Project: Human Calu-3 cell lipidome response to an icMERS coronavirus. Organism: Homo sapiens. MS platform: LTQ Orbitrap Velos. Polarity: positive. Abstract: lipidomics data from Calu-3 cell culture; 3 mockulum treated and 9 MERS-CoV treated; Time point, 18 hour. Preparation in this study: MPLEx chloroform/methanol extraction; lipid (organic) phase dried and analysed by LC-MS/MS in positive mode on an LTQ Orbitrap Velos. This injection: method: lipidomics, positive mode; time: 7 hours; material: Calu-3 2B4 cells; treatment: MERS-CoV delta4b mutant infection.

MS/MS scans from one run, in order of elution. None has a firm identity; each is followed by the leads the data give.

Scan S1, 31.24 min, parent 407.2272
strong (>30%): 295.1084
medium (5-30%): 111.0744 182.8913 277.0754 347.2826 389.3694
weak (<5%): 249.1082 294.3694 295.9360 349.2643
Ion formula C20H39O4S2+; adduct and structure open. A better scan would help confirm this. Some main peaks are unassigned, so the spectrum may be mixed.

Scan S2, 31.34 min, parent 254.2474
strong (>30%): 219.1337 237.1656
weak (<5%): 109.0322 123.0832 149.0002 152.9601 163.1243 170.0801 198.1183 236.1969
Ion formula C16H32NO+; adduct and structure open. A better scan would help confirm this. Some main peaks are unassigned, so the spectrum may be mixed.

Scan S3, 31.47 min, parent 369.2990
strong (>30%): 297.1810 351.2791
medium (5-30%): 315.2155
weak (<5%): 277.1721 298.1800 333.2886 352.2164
Best ion formula, uncertain: C22H41O4+. A better scan would help confirm this. Some main peaks are unassigned, so the spectrum may be mixed.
